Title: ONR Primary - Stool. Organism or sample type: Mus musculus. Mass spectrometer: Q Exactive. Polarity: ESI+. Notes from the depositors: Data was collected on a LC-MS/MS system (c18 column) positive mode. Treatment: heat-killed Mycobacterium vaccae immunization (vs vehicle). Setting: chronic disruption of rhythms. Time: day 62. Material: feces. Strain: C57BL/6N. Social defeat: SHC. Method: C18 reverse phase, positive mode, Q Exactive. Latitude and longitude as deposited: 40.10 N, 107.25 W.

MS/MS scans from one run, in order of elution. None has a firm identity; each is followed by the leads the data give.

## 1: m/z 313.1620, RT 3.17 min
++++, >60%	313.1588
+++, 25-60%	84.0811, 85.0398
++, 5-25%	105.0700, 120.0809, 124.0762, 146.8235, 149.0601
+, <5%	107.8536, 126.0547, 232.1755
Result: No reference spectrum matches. Candidate ion formulas, none certain: C12H21N6O4+ 0.33. Small ions: 120.0809 C8H10N+, 105.0700 C8H9+, 85.0398 C3H5N2O+, 84.0811 C5H10N+.

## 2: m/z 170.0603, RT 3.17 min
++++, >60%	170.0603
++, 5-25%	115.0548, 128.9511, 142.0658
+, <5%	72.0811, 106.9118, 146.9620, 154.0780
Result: [M+H-H2O]+ of C11H9NO2; a weak lead is Indoleacrylic acid, O=C(O)C=Cc1c[nH]c2ccccc12 or something close to it.
Ranked candidates for C11H9NO2 [M+H-H2O]+: 31% Indoleacrylic acid, O=C(O)C=Cc1c[nH]c2ccccc12 | 11% 3-amino-2-naphthoic acid, Nc1cc2ccccc2cc1C(=O)O | 58% not listed
Annotated peaks: m/z 115.0548 C9H7+ (loss of C2HNO) | m/z 142.0658 C10H8N+ (loss of CO) | m/z 170.0603 precursor

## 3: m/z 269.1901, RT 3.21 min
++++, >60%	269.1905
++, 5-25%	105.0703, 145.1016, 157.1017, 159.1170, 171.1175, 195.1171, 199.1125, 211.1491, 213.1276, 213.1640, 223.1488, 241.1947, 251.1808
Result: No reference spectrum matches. Formula: undetermined. Precursor loses H2O to 251.1808, CO to 241.1947, C2H6O to 223.1488, C4H8 to 213.1276. Small ions: 171.1175 C13H15+, 159.1170 C12H15+, 157.1017 C12H13+, 145.1016 C11H13+, 105.0703 C8H9+.

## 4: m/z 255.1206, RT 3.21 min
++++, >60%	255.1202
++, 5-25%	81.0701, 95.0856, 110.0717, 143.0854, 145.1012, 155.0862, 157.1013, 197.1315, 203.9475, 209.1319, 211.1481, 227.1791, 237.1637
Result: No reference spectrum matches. Formula: undetermined. Small ions: 157.1013 C12H13+, 155.0862 C12H11+, 145.1012 C11H13+, 143.0854 C11H11+, 110.0717 C5H8N3+, 95.0856 C7H11+, 81.0701 C6H9+.

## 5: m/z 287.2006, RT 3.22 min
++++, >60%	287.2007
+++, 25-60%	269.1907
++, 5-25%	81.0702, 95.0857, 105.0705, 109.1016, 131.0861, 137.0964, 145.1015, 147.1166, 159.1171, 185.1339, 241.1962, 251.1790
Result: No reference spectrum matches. Formula: undetermined. Precursor loses H2O to 269.1907, 2 H2O to 251.1790, CH2O2 to 241.1962. Small ions: 159.1171 C12H15+, 147.1166 C11H15+, 145.1015 C11H13+, 137.0964 C9H13O+, 131.0861 C10H11+, 109.1016 C8H13+, 105.0705 C8H9+, 95.0857 C7H11+, 81.0702 C6H9+.

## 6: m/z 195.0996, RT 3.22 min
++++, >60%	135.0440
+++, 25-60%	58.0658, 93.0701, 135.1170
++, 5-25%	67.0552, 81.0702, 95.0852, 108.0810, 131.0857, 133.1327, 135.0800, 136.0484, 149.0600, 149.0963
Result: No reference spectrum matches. Formula: undetermined. Small ions: 95.0852 C7H11+, 81.0702 C6H9+, 58.0658 C3H8N+.

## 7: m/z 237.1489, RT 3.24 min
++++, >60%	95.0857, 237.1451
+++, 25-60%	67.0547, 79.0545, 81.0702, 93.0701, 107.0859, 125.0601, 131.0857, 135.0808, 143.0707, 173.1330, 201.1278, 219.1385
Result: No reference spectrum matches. Formula: undetermined. Precursor loses H2O to 219.1385, 2 H2O to 201.1278, CH2O2 + H2O to 173.1330. Small ions: 173.1330 C13H17+, 143.0707 C7H11O3+, 135.0808 C9H11O+, 131.0857 C10H11+, 125.0601 C7H9O2+, 107.0859 C8H11+, 95.0857 C7H11+, 93.0701 C7H9+, 81.0702 C6H9+, 79.0545 C6H7+, 67.0547 C5H7+.

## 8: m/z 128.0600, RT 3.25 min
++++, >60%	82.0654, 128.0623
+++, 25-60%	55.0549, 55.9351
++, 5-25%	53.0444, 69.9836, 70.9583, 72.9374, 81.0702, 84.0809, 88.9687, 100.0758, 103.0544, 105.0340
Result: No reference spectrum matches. Formula: undetermined. Small ions: 82.0654 C5H8N+, 55.0549 C4H7+.

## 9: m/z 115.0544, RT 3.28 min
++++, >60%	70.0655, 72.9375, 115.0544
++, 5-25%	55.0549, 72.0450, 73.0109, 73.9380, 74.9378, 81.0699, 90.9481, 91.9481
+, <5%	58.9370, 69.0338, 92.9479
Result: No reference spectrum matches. Formula: undetermined.

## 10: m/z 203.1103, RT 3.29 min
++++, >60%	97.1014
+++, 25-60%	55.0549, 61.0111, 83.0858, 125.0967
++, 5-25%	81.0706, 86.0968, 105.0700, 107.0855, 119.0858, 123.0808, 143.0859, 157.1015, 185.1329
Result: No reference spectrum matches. Candidate ion formulas, none certain: C10H19O2S+ 0.78. Under C10H19O2S+: peaks explained: 125.0967 C8H13O+, 123.0808 C8H11O+, 119.0858 C9H11+, 107.0855 C8H11+, 105.0700 C8H9+, 97.1014 C7H13+, 83.0858 C6H11+, 81.0706 C6H9+, 61.0111 C2H5S+, 55.0549 C4H7+.

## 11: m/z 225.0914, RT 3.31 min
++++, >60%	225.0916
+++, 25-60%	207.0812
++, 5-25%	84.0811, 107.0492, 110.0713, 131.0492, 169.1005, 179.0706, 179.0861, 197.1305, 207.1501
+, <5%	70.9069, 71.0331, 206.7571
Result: Ion C15H13O2+, likely [M+H]+ of C15H12O2; structure open. This scan alone may not settle the call.
Ranked candidates for C15H12O2 [M+H]+: 5% 2'-Hydroxychalcone, O=C(C=Cc1ccccc1)c1ccccc1O | 5% O=C1c2ccccc2CCc2cccc(O)c21 | 4% 4-(2H-chromen-2-yl)phenol, Oc1ccc(C2C=Cc3ccccc3O2)cc1 | 86% not listed
Annotated peaks: m/z 107.0492 C7H7O+ | m/z 131.0492 C9H7O+ (loss of C6H6O) | m/z 169.1005 C13H13+ (loss of C2O2) | m/z 179.0861 C14H11+ (loss of CH2O2) | m/z 207.0812 C15H11O+ (loss of H2O) | m/z 225.0916 precursor

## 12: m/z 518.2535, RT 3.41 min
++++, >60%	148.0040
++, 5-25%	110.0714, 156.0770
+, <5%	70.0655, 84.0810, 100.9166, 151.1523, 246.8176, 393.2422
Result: Best ion formula, uncertain: C26H41NNaO6S+. Another ion of the same compound would help confirm this.

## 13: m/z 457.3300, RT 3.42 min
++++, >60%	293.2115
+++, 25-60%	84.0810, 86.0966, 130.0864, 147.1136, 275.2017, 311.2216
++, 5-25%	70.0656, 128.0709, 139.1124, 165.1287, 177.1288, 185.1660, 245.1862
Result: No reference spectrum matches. Formula: undetermined. Small ions: 147.1136 C6H15N2O2+, 139.1124 C9H15O+, 130.0864 C6H12NO2+, 128.0709 C6H10NO2+, 86.0966 C5H12N+, 84.0810 C5H10N+, 70.0656 C4H8N+.

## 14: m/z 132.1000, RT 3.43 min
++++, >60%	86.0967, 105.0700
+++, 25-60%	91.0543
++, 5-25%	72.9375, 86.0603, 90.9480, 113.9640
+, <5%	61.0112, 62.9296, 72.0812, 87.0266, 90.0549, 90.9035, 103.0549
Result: Ion C6H14NO2+, likely [M+H]+ of C6H13NO2; structure open.

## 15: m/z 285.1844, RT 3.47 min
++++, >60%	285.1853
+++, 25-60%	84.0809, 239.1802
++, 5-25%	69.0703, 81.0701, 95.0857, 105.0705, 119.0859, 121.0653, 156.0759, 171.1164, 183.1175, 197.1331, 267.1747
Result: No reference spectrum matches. Formula: undetermined. Precursor loses H2O to 267.1747, CH2O2 to 239.1802. Small ions: 121.0653 C8H9O+, 119.0859 C9H11+, 105.0705 C8H9+, 95.0857 C7H11+, 84.0809 C5H10N+, 81.0701 C6H9+, 69.0703 C5H9+.

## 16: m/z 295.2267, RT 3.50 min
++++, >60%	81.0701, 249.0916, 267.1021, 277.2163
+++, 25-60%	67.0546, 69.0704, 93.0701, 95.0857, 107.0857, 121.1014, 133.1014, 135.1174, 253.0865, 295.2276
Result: Composition C18H31O3+; not identified further.
Annotated peaks: m/z 67.0546 C5H7+ | m/z 69.0704 C5H9+ | m/z 81.0701 C6H9+ | m/z 93.0701 C7H9+ | m/z 95.0857 C7H11+ | m/z 107.0857 C8H11+ | m/z 121.1014 C9H13+ | m/z 133.1014 C10H13+ | m/z 135.1174 C10H15+ | m/z 277.2163 C18H29O2+ (loss of H2O) | m/z 295.2276 precursor

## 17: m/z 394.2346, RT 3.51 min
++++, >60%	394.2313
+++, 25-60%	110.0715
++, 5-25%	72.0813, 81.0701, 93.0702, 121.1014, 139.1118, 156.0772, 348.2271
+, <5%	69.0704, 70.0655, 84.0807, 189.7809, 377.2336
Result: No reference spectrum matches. Formula: undetermined. Small ions: 156.0772 C6H10N3O2+, 139.1118 C9H15O+, 121.1014 C9H13+, 110.0715 C5H8N3+, 93.0702 C7H9+, 84.0807 C5H10N+, 81.0701 C6H9+, 72.0813 C4H10N+, 70.0655 C4H8N+, 69.0704 C5H9+.

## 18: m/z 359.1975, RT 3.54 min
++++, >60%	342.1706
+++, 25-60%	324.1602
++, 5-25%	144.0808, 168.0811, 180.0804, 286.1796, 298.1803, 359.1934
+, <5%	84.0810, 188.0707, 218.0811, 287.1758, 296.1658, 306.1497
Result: Ion C20H27N2O4+, likely [M+H]+ of C20H26N2O4; structure open.
Ranked candidates for C20H26N2O4 [M+H]+: 17% O=C(O)CCCCCCCC1NC(C(=O)O)Cc2c1[nH]c1ccccc21 (in silico) | 83% not listed
Annotated peaks: m/z 84.0810 C5H10N+ | m/z 144.0808 C10H10N+ | m/z 168.0811 C12H10N+ | m/z 180.0804 C13H10N+ | m/z 188.0707 C11H10NO2+ | m/z 286.1796 C18H24NO2+ (loss of C2H3NO2) | m/z 296.1658 C19H22NO2+ (loss of CH5NO2) | m/z 298.1803 C19H24NO2+ (loss of CH3NO2) | m/z 306.1497 C20H20NO2+ (loss of 2 H2O + NH3) | m/z 324.1602 C20H22NO3+ (loss of H2O + NH3) | m/z 342.1706 C20H24NO4+ (loss of NH3) | m/z 359.1934 precursor

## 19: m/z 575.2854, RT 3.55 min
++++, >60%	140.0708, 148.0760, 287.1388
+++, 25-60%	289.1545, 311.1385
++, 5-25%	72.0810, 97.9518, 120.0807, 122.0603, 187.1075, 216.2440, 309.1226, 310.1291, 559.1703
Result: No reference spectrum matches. Formula: undetermined. Small ions: 140.0708 C7H10NO2+, 122.0603 C7H8NO+, 120.0807 C8H10N+, 72.0810 C4H10N+.

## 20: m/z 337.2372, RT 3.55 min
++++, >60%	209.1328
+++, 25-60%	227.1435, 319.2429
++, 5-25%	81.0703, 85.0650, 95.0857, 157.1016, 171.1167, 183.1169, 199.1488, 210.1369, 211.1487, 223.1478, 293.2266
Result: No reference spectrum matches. Formula: undetermined. Small ions: 95.0857 C7H11+, 85.0650 C5H9O+, 81.0703 C6H9+.

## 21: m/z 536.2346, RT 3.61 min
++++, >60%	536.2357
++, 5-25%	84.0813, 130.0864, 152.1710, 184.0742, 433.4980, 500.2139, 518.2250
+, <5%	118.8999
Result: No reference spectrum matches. Formula: undetermined. Precursor loses H2O to 518.2250, 2 H2O to 500.2139. Small ions: 130.0864 C6H12NO2+, 84.0813 C5H10N+.

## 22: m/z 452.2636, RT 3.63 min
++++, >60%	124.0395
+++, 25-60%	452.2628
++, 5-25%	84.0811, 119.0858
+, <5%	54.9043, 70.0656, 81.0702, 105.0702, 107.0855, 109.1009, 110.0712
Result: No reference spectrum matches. Candidate ion formulas, none certain: C24H38NO7+ 0.50. Small ions: 124.0395 C6H6NO2+, 119.0858 C9H11+, 84.0811 C5H10N+.

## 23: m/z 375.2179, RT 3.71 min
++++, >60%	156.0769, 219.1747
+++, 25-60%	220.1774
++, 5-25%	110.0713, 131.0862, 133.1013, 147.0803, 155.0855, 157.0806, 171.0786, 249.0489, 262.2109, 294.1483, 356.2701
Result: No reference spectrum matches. Formula: undetermined. Small ions: 156.0769 C6H10N3O2+, 155.0855 C12H11+, 133.1013 C10H13+, 131.0862 C10H11+, 110.0713 C5H8N3+.

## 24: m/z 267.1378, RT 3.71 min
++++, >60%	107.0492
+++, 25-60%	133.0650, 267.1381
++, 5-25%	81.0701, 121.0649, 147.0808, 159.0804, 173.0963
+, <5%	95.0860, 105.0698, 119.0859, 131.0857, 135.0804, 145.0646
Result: Ion C18H19O2+, likely [M+H]+ of C18H18O2; structure open.
Ranked candidates for C18H18O2 [M+H]+: 8% 4b,5,6,10b,11,12-hexahydrochrysene-2,8-diol, Oc1ccc2c(c1)CCC1c3ccc(O)cc3CCC21 | 5% Oc1ccc2c(c1)CCC1(C2)Cc2ccc(O)cc2C1 | 4% Oc1ccc2c(c1)CC1(CC2)Cc2ccc(O)cc2C1 | 83% not listed
Annotated peaks: m/z 81.0701 C6H9+ | m/z 107.0492 C7H7O+ | m/z 121.0649 C8H9O+ | m/z 133.0650 C9H9O+ | m/z 147.0808 C10H11O+ | m/z 159.0804 C11H11O+ | m/z 173.0963 C12H13O+ (loss of C6H6O) | m/z 267.1381 precursor

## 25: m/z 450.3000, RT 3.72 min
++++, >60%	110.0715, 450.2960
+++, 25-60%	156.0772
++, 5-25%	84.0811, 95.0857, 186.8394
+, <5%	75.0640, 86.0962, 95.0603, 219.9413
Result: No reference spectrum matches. Formula: undetermined. Small ions: 156.0772 C6H10N3O2+, 110.0715 C5H8N3+, 95.0857 C7H11+, 84.0811 C5H10N+.

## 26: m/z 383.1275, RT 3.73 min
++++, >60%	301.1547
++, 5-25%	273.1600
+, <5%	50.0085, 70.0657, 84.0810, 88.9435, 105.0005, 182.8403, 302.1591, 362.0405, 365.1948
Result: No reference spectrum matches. Candidate ion formulas, none certain: C17H23N2O6S+ 0.57. The first would be C17H22N2O6S as [M+H]+. Under C17H23N2O6S+: fragment formulas: 301.1547 C17H21N2O3+, 273.1600 C16H21N2O2+, 84.0810 C5H10N+.

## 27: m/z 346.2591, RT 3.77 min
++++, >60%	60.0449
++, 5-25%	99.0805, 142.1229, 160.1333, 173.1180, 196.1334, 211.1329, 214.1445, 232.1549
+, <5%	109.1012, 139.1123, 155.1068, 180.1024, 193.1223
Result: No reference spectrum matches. Candidate ion formulas, none certain: C18H36NO5+ 0.83. Under C18H36NO5+: main product ions: 232.1549 C11H22NO4+, 214.1445 C11H20NO3+, 173.1180 C9H17O3+, 160.1333 C8H18NO2+, 142.1229 C8H16NO+, 99.0805 C6H11O+, 60.0449 C2H6NO+.

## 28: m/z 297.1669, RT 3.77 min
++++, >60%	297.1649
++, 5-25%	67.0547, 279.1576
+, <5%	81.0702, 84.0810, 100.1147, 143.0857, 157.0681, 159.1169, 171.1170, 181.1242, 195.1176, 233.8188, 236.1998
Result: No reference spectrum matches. Formula: undetermined. Precursor loses H2O to 279.1576. Small ions: 171.1170 C13H15+, 159.1169 C12H15+, 143.0857 C11H11+, 84.0810 C5H10N+, 81.0702 C6H9+, 67.0547 C5H7+.

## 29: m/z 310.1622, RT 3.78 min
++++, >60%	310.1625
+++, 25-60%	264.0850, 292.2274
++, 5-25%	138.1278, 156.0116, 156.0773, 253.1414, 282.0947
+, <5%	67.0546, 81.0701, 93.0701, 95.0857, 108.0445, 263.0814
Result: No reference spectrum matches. Formula: undetermined. Small ions: 138.1278 C9H16N+, 108.0445 C6H6NO+, 95.0857 C7H11+, 93.0701 C7H9+, 81.0701 C6H9+, 67.0546 C5H7+.
